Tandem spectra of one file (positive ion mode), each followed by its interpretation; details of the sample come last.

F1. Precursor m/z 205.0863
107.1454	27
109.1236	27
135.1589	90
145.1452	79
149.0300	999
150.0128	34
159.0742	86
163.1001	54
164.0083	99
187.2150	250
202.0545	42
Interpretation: Tentative composition C12H13O3+. This scan alone may not settle the call. Some main peaks are unassigned, so the spectrum may be mixed. Retention time: 19.9 min.

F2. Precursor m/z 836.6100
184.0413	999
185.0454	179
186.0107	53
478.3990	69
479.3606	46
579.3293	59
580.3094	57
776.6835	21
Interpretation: Tentative composition C44H86NO13+. This scan alone may not settle the call. Retention time: 20.1 min.

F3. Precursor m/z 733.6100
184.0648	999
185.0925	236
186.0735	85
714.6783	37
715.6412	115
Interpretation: Tentative composition C42H86O7P+. This scan alone may not settle the call. Retention time: 20.2 min.

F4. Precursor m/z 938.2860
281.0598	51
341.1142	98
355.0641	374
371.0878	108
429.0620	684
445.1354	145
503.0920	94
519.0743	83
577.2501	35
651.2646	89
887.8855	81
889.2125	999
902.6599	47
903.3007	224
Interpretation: Likely siloxane background ion. This scan alone may not settle the call. Retention time: 20.3 min.

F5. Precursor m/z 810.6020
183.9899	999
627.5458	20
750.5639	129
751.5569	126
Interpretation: Tentative composition C46H85NO8P+. This scan alone may not settle the call. Some main peaks are unassigned, so the spectrum may be mixed. Retention time: 20.4 min.

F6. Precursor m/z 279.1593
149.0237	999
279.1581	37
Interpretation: C16H23O4+; most likely C16H22O4 as [M+H]+. No structure assigned. Class: Benzene and substituted derivatives. Retention time: 20.7 min.
Ranked candidates for C16H22O4 [M+H]+: Dibutyl phthalate, CCCCOC(=O)c1ccccc1C(=O)OCCCC 0.30; Diisobutyl phthalate, CC(C)COC(=O)c1ccccc1C(=O)OCC(C)C 0.06; Octyl hydrogen phthalate, CCCCCCCCOC(=O)c1ccccc1C(=O)O 0.06; none of these 0.58

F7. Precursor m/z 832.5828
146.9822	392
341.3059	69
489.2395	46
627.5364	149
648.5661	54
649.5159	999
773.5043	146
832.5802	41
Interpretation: Assigned ions: 627.5364 C41H71O4+, 341.3059 C21H41O3+, 146.9822 C2H5NaO4P+. A weak lead: PC 38:4, C46H84NO8P, [M+Na]+. Retention time: 20.7 min.

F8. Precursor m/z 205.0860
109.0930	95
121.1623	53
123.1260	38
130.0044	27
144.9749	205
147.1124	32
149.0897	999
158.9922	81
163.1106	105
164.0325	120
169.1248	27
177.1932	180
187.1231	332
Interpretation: Tentative composition C12H13O3+. This scan alone may not settle the call. Some main peaks are unassigned, so the spectrum may be mixed. Retention time: 20.8 min.

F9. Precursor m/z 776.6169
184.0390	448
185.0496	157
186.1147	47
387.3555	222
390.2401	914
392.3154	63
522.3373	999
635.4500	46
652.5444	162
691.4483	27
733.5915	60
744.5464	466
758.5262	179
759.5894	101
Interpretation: Precursor loses NH3 to 759.5894. Tentative composition C43H87NO8P+. This scan alone may not settle the call. Some main peaks are unassigned, so the spectrum may be mixed. Retention time: 20.9 min.

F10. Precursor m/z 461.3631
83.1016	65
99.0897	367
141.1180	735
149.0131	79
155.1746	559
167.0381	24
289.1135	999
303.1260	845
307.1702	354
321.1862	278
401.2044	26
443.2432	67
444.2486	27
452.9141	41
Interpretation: The ion is C29H49O4+. This scan alone may not settle the call. Some main peaks are unassigned, so the spectrum may be mixed. Retention time: 20.9 min.

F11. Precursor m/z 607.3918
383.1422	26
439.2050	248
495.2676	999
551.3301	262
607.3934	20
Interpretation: Precursor loses C4H8 to 551.3301. C38H56O4P+; most likely C38H55O4P as [M+H]+. No structure assigned. Class: Organic phosphoric acids and derivatives. Retention time: 21.0 min.
Ranked candidates for C38H55O4P [M+H]+: CC(C)(C)c1ccc(OP(=O)(Oc2ccc(C(C)(C)C)cc2C(C)(C)C)Oc2ccc(C(C)(C)C)cc2C(C)(C)C)cc1 (in silico) 0.16; (2-tert-butylphenyl) bis(2,4-ditert-butylphenyl) phosphate, CC(C)(C)c1ccc(OP(=O)(Oc2ccccc2C(C)(C)C)Oc2ccc(C(C)(C)C)cc2C(C)(C)C)c(C(C)(C)C)c1 0.04; none of these 0.80

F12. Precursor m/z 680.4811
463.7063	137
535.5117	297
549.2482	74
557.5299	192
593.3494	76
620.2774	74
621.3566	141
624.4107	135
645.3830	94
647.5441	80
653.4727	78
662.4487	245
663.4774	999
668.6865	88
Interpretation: Tentative composition C42H67NO4P+. Another ion of the same compound would help confirm this. Retention time: 21.0 min.

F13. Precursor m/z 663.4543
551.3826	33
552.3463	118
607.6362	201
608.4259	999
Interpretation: The ion is C42H64O4P+. This scan alone may not settle the call. Retention time: 21.1 min.

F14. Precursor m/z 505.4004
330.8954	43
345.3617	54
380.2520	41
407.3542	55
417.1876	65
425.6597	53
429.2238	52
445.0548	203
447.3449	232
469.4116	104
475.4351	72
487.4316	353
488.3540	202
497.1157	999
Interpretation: Tentative composition C30H53N2O4+. This scan alone may not settle the call. Some main peaks are unassigned, so the spectrum may be mixed. Retention time: 21.3 min.

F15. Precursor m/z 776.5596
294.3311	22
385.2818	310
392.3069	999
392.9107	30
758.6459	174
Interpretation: Tentative composition C45H79NO7P+. Class: Glycerophospholipids. This scan alone may not settle the call. Retention time: 21.3 min.

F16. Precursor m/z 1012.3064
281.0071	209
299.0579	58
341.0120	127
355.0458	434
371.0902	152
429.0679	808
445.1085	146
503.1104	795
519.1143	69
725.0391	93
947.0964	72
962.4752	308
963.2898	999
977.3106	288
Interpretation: Likely siloxane background ion. This scan alone may not settle the call. Retention time: 21.5 min.

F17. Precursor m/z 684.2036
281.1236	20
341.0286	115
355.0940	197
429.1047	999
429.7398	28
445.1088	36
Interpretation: Likely siloxane background ion. This scan alone may not settle the call. Retention time: 21.6 min.

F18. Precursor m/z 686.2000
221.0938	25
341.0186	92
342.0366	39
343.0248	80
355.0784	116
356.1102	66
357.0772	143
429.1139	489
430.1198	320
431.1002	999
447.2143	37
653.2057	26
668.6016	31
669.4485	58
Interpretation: Likely siloxane background ion. This scan alone may not settle the call. Retention time: 21.6 min.

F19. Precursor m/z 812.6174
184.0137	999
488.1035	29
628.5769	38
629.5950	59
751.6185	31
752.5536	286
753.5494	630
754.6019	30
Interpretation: Tentative composition C46H87NO8P+. This scan alone may not settle the call. Retention time: 21.8 min.

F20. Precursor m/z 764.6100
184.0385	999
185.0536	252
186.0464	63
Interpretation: Tentative composition C42H85NO8P+. The selected precursor is its M+2 isotope peak. Retention time: 21.8 min.

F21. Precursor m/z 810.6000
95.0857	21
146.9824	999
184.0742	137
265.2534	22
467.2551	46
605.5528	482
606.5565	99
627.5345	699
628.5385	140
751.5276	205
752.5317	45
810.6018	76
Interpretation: Precursor loses C3H9N to 751.5276. The ion is C44H86NNaO8P+. This scan alone may not settle the call. Retention time: 21.8 min.

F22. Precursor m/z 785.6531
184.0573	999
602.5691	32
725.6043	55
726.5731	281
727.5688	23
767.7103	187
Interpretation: The ion is C45H90N2O6P+. This scan alone may not settle the call. Some main peaks are unassigned, so the spectrum may be mixed. Retention time: 21.9 min.

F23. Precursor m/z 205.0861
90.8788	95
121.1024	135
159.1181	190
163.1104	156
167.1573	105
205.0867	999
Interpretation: Tentative composition C12H13O3+. This scan alone may not settle the call. Retention time: 21.9 min.

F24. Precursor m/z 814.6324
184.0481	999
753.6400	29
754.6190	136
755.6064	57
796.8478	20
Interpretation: Tentative composition C46H89NO8P+. This scan alone may not settle the call. Retention time: 22.0 min.

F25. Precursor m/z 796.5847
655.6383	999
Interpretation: The ion is C45H83NO8P+. This scan alone may not settle the call. Some main peaks are unassigned, so the spectrum may be mixed. Retention time: 22.0 min.

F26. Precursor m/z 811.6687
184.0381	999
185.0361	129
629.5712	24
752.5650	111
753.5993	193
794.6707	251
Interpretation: C47H92N2O6P+; most likely C47H91N2O6P as [M+H]+. No structure assigned. Class: Sphingolipids. This scan alone may not settle the call. Retention time: 22.0 min.

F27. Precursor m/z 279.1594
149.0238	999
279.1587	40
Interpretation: C16H23O4+; most likely C16H22O4 as [M+H]+. No structure assigned. Class: Benzene and substituted derivatives. Retention time: 22.2 min.
Ranked candidates for C16H22O4 [M+H]+: Dibutyl phthalate, CCCCOC(=O)c1ccccc1C(=O)OCCCC 0.34; Octyl hydrogen phthalate, CCCCCCCCOC(=O)c1ccccc1C(=O)O 0.07; Diisobutyl phthalate, CC(C)COC(=O)c1ccccc1C(=O)OCC(C)C 0.07; none of these 0.52

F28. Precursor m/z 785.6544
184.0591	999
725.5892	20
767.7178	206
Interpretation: Tentative composition C45H90N2O6P+. Retention time: 22.3 min.

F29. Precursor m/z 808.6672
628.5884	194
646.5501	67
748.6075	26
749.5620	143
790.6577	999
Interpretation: Precursor loses H2O to 790.6577. A weak lead: HexCer 42:3;O2, C48H89NO8, [M+H]+. This scan alone may not settle the call. Retention time: 22.4 min.

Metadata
Organism or sample type: Homo sapiens
Mass spectrometer: LTQ Velos ETD
Preparation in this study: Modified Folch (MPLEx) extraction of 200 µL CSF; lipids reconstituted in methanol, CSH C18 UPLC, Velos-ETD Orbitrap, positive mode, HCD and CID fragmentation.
Sample metadata: method: lipidomics LC-MS/MS positive mode; clinical group: reference population (no known metabolic disease); material: cerebrospinal fluid
Dataset: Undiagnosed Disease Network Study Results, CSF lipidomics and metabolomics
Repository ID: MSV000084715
